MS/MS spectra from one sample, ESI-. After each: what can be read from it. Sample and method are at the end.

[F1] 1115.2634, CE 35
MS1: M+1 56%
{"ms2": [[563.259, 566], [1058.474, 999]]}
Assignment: Ion formula probably C54H51O26-. A better scan would help confirm this. Some main peaks are unassigned, so the spectrum may be mixed. Retention time: 3416 s.

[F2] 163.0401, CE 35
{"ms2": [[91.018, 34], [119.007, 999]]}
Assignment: C9H7O3-; most likely C9H8O3 as [M-H]-. No structure assigned. Some main peaks are unassigned, so the spectrum may be mixed. The spectrum may be mixed. Retention time: 3435 s.

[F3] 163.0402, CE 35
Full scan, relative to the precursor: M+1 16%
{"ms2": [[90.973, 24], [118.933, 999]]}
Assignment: Ion formula probably C9H7O3-. A better scan would help confirm this. Some main peaks are unassigned, so the spectrum may be mixed. Retention time: 3437 s.

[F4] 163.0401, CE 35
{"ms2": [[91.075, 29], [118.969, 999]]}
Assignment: Ion formula probably C9H7O3-. Some main peaks are unassigned, so the spectrum may be mixed. The spectrum may be mixed. Retention time: 3439 s.

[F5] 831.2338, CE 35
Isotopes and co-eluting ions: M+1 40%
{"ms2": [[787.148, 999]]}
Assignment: Ion formula probably C39H43O20-. A better scan would help confirm this. Some main peaks are unassigned, so the spectrum may be mixed. Retention time: 3451 s.

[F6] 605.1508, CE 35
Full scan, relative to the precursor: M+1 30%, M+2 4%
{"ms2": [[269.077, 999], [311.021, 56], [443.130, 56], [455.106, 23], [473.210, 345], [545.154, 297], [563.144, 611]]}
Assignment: Ion formula probably C28H29O15-. Some main peaks are unassigned, so the spectrum may be mixed. Retention time: 3467 s.

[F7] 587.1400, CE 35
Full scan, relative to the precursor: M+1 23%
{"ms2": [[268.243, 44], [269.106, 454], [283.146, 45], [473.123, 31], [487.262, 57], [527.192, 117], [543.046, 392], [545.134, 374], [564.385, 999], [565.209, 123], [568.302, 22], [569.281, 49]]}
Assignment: Ion formula probably C28H27O14-. This ion alone may not settle the call. Some main peaks are unassigned, so the spectrum may be mixed. Retention time: 3475 s.

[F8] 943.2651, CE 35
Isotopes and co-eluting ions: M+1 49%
{"ms2": [[290.918, 45], [307.157, 36], [309.100, 30], [325.214, 52], [327.248, 42], [427.293, 89], [471.280, 190], [545.038, 23], [599.219, 22], [616.992, 108], [635.231, 98, "C38H35O9-"], [731.075, 26], [763.080, 85, "C35H23O20-"], [779.184, 999, "C38H35O18-"], [855.101, 21], [899.198, 127], [908.361, 35], [925.311, 79]]}
Assignment: Ion formula probably C48H47O20-. A better scan would help confirm this. Retention time: 3514 s.

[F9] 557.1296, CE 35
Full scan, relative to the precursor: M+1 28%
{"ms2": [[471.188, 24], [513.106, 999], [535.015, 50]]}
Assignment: Candidate ion formulas, none certain: C27H25O13- (62% of fragment height). If right, neutral C27H26O13, [M-H]-. Retention time: 3516 s.

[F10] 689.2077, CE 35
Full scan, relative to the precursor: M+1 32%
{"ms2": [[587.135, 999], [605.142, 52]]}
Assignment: Ion formula probably C33H37O16-. A better scan would help confirm this. Retention time: 3519 s.

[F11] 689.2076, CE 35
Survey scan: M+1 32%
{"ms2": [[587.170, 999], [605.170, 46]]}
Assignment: Ion formula probably C33H37O16-. A better scan would help confirm this. Some main peaks are unassigned, so the spectrum may be mixed. Retention time: 3521 s.

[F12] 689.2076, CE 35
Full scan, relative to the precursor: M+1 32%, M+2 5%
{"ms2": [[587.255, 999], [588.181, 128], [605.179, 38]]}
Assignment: Ion formula probably C33H37O16-. A better scan would help confirm this. Some main peaks are unassigned, so the spectrum may be mixed. Retention time: 3525 s.

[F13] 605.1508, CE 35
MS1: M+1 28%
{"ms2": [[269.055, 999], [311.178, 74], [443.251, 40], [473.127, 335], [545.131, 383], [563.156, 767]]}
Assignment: Ion formula probably C28H29O15-. A better scan would help confirm this. Some main peaks are unassigned, so the spectrum may be mixed. Retention time: 3539 s.

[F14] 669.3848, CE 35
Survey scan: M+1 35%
{"ms2": [[461.389, 140], [463.185, 21], [489.433, 27], [505.474, 23], [507.348, 999, "C33H47O4-"], [525.099, 31], [567.058, 29], [609.106, 40]]}
Assignment: Ion formula probably C35H57O12-. A better scan would help confirm this. Retention time: 3549 s.

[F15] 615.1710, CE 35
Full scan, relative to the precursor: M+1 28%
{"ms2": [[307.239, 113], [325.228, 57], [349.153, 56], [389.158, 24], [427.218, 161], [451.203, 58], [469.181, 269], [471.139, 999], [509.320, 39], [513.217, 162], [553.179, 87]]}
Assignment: Candidate ion formulas, none certain: C22H37N2O14P2- (93% of fragment height). Retention time: 3551 s.

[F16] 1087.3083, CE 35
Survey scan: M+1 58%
{"ms2": [[327.082, 120], [451.177, 97, "C26H27O7-"], [453.231, 191], [469.040, 207, "C22H13O12-"], [617.122, 397, "C21H29O21-"], [635.145, 165, "C25H31O19-"], [659.172, 73], [717.241, 279, "C35H41O16-"], [760.486, 75], [761.229, 514, "C36H41O18-"], [779.251, 382, "C47H39O11-"], [820.967, 94], [923.171, 999], [943.125, 352], [985.137, 91], [1025.051, 111], [1043.161, 68], [1069.137, 391]]}
Assignment: Ion formula probably C54H55O24-. A better scan would help confirm this. Retention time: 3567 s.

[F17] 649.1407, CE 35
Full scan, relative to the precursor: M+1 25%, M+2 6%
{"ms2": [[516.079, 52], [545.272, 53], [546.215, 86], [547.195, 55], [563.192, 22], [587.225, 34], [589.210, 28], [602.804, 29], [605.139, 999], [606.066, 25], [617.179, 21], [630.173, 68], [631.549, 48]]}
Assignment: Ion formula probably C29H29O17-. A better scan would help confirm this. Some main peaks are unassigned, so the spectrum may be mixed. Retention time: 3571 s.

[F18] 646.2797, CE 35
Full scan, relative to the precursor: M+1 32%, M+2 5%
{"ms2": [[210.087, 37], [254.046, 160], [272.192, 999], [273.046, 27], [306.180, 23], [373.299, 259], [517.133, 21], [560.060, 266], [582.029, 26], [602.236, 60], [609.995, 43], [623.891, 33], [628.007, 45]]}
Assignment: Candidate ion formulas, none certain: C32H44N3O9S- (48% of fragment height). Retention time: 3596 s.

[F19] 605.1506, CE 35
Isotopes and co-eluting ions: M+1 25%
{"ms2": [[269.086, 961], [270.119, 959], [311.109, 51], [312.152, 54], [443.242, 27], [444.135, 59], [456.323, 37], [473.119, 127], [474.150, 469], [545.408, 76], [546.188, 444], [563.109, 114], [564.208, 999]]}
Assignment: The ion is C28H29O15-. A better scan would help confirm this. Some main peaks are unassigned, so the spectrum may be mixed. Retention time: 3603 s.

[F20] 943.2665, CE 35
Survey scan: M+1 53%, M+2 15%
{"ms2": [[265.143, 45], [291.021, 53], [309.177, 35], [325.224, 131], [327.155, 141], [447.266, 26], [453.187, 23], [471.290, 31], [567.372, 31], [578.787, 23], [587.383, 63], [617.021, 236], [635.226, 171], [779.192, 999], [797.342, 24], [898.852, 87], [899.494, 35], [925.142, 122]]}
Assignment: Ion formula probably C48H47O20-. A better scan would help confirm this. Retention time: 3627 s.

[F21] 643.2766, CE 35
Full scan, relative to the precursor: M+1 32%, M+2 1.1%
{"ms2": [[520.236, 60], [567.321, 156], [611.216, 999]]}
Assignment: Ion formula probably C35H39N4O8-. A better scan would help confirm this. Some main peaks are unassigned, so the spectrum may be mixed. Retention time: 3639 s.

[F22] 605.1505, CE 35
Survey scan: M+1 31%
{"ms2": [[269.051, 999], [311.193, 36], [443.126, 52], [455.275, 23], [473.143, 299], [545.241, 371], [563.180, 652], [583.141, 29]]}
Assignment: Ion formula probably C28H29O15-. A better scan would help confirm this. Retention time: 3647 s.

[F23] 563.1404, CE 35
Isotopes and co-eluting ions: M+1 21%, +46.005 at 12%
{"ms2": [[269.031, 999, "C11H9O8-"], [311.076, 45, "C14H15O8-"], [431.228, 183], [443.134, 31], [519.161, 21]]}
Assignment: The ion is C26H27O14-. A better scan would help confirm this. Retention time: 3651 s.

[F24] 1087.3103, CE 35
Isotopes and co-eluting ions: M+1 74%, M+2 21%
{"ms2": [[324.893, 26], [367.393, 34], [469.144, 227, "C32H21O4-"], [471.152, 34], [617.057, 97, "C30H17O15-"], [656.825, 62], [717.307, 999, "C44H45O9-"], [759.247, 40, "C44H39O12-"], [761.102, 825], [779.178, 108], [821.331, 29], [923.183, 369], [943.163, 100], [1016.644, 24], [1042.965, 50], [1069.353, 89]]}
Assignment: Ion formula probably C54H55O24-. A better scan would help confirm this. Retention time: 3668 s.

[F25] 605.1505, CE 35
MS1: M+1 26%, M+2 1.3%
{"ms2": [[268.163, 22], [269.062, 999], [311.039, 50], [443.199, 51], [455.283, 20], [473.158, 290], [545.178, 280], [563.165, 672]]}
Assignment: The ion is C28H29O15-. A better scan would help confirm this. Some main peaks are unassigned, so the spectrum may be mixed. Retention time: 3688 s.

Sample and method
Listed for the study as a whole: Petroselinum crispum, blank sample
Mass spectrometer: LTQ-FT (Thermo Fisher Scientific)
Sample: treatment: greenhouse grown; organism: Petroselinum crispum; cultivar: Paramount
Dataset: LC-MS analysis of parsley
